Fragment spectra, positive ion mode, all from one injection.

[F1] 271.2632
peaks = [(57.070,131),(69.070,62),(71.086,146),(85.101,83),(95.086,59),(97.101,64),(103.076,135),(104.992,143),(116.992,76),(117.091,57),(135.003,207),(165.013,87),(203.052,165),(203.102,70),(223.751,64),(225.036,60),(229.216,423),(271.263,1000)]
Likely formula C17H34O2 ([M+H]+, ion C17H35O2+). A better scan would help confirm this. RT 133 s.
Possible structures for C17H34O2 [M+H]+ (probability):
- 32% Isopropyl myristate, CCCCCCCCCCCCCC(=O)OC(C)C
- 68% not listed
Fragment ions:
- 57.070 C4H9+
- 69.070 C5H9+
- 71.086 C5H11+
- 85.101 C6H13+
- 95.086 C7H11+
- 97.101 C7H13+
- 103.076 C5H11O2+
- 117.091 C6H13O2+
- 229.216 C14H29O2+ loss of C3H6
- 271.263 C17H35O2+ precursor

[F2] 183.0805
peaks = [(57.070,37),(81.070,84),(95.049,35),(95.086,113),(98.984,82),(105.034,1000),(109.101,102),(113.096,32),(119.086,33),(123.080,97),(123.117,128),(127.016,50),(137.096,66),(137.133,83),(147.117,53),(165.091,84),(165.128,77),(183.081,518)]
Tentatively Benzophenone, O=C(c1ccccc1)c1ccccc1 or a related isomer (C13H10O, [M+H]+). RT 135 s.
Possible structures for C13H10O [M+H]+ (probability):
- 36% Benzophenone, O=C(c1ccccc1)c1ccccc1
- 64% not listed
Fragment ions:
- 105.034 C7H5O+ loss of C6H6
- 183.081 C13H11O+ precursor

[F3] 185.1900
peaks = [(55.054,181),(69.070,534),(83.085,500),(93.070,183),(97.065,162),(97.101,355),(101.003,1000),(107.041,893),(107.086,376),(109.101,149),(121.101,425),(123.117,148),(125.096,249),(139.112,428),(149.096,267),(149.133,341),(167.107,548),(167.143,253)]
Likely formula C12H24O ([M+H]+, ion C12H25O+). RT 145 s.

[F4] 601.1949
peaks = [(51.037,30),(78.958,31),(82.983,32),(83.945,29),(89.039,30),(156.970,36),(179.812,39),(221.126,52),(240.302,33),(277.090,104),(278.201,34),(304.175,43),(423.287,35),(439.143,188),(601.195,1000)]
Likely formula C21H38O18 ([M+Na]+, ion C21H38NaO18+). RT 209 s.

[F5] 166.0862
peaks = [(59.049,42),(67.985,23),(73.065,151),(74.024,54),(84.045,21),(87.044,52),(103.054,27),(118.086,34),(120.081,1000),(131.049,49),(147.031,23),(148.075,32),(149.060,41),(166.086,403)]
Tentatively Phenylalanine, NC(Cc1ccccc1)C(=O)O or a related isomer (C9H11NO2, [M+H]+). RT 228 s.
Possible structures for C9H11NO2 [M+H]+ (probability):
- 45% Phenylalanine, NC(Cc1ccccc1)C(=O)O
- 55% not listed
Fragment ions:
- 59.049 C3H7O+
- 73.065 C4H9O+ loss of C5H3NO
- 74.024 C2H4NO2+ loss of C7H8
- 87.044 C4H7O2+ loss of C5H5N
- 120.081 C8H10N+ loss of CH2O2
- 131.049 C9H7O+ loss of H2O + NH3
- 149.060 C9H9O2+ loss of NH3
- 166.086 C9H12NO2+ precursor

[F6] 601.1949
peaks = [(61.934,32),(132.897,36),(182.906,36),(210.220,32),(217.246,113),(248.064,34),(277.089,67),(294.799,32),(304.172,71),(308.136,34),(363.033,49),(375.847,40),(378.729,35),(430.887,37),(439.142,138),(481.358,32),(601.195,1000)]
Likely formula C21H38O18 ([M+Na]+, ion C21H38NaO18+). RT 230 s.

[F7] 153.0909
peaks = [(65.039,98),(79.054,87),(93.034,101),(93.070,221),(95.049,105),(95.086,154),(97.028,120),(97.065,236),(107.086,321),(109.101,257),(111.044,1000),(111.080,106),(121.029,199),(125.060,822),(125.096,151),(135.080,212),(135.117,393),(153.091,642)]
Likely formula C9H12O2 ([M+H]+, ion C9H13O2+). RT 246 s.
Fragment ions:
- 65.039 C5H5+ loss of C4H8O2
- 79.054 C6H7+ loss of C3H6O2
- 93.034 C6H5O+ loss of C3H8O
- 93.070 C7H9+ loss of C2H4O2
- 95.049 C6H7O+ loss of C3H6O
- 95.086 C7H11+ loss of C2H2O2
- 97.028 C5H5O2+ loss of C4H8
- 97.065 C6H9O+ loss of C3H4O
- 107.086 C8H11+ loss of CH2O2
- 109.101 C8H13+ loss of CO2
- 111.044 C6H7O2+ loss of C3H6
- 111.080 C7H11O+ loss of C2H2O
- 125.060 C7H9O2+ loss of C2H4
- 125.096 C8H13O+ loss of CO
- 135.080 C9H11O+ loss of H2O
- 153.091 C9H13O2+ precursor

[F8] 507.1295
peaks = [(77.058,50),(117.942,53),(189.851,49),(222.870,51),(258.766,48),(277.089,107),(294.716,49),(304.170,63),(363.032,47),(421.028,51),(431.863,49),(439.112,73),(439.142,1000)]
Tentative formulas, best first: C23H22F3N4O4S+, score 0.15. RT 252 s.

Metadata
Listed for the study as a whole: Synechococcus, environmental samples
Acquired on: Q Exactive HF
Preparation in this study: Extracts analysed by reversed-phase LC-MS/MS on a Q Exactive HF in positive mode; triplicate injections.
Study design: Interlaboratory comparison of LC-MS/MS analysis of marine dissolved organic matter (DOM) and an algae extract. Samples include an algae extract, a marine DOM sample, and mixtures of the two at different ratios, with QC mix and water blanks.
Run details: method: positive mode LC-MS/MS, Q Exactive HF; material: algae extract
Study: DOM Interlab-LCMS 2021 - Lab24
Keywords: InterLab Study, DOM
